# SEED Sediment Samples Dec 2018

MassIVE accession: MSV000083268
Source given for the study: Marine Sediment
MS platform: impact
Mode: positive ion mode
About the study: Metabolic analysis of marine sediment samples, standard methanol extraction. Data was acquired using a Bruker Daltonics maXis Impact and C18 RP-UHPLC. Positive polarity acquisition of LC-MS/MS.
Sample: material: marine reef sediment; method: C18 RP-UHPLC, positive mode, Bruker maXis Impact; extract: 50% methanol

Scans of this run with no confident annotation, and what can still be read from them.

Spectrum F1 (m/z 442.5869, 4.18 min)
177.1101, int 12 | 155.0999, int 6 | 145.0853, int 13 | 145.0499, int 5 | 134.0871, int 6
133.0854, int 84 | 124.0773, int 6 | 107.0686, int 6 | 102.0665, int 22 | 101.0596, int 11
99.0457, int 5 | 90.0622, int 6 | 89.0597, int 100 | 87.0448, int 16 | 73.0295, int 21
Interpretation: Fragments with one fitting formula: 133.0854 C6H13O3+, 101.0596 C5H9O2+, 89.0597 C4H9O2+. Commonly read as 133.0854 (polyethylene glycol unit), 89.0597 (polyethylene glycol unit), though other structures fit. No formula scored well. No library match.

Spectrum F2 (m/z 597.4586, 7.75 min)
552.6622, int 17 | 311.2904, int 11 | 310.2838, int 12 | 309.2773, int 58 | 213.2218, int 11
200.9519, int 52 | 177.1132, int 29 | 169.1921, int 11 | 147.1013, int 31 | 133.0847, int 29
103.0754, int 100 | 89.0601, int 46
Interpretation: Fragments with one fitting formula: 147.1013 C7H15O3+, 103.0754 C5H11O2+, 89.0601 C4H9O2+. Commonly read as 89.0601 (polyethylene glycol unit), though other structures fit. No formula scored well. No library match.

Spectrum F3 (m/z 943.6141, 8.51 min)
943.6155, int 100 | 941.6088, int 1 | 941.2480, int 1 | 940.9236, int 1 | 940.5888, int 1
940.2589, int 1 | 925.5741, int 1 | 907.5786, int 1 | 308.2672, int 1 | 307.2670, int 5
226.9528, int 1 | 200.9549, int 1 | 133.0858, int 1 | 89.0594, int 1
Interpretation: Fragments with one fitting formula: 133.0858 C6H13O3+, 89.0594 C4H9O2+. Commonly read as 133.0858 (polyethylene glycol unit), 89.0594 (polyethylene glycol unit), though other structures fit. No formula scored well. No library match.

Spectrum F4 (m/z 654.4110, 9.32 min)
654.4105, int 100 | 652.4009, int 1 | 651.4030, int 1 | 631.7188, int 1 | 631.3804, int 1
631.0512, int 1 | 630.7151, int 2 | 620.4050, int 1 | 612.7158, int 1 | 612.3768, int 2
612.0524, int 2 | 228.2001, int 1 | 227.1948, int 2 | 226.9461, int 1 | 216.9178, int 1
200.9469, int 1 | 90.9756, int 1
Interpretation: Best ion formula, uncertain: C33H62NNaO8P+.

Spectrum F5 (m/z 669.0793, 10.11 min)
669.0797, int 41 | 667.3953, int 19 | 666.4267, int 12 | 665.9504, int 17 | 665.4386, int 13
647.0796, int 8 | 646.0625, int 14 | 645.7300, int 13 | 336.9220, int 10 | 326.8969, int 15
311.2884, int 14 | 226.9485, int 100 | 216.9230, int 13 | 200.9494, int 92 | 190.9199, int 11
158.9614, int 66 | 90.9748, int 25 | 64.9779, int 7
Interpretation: Likely inorganic or metal-containing ion.

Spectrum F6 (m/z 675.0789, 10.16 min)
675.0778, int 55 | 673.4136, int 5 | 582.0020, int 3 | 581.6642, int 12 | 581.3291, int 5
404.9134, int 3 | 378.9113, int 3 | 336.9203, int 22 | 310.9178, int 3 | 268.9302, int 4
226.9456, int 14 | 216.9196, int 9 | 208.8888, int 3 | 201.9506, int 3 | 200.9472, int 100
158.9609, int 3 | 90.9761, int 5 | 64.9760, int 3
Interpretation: Likely inorganic or metal-containing ion.

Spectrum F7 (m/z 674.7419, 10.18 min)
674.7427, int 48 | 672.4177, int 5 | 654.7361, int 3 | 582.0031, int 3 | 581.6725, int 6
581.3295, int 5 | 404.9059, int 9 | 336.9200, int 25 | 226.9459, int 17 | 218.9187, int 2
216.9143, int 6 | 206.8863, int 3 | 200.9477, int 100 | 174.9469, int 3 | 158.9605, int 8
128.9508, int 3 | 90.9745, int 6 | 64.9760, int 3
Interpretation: Likely inorganic or metal-containing ion.
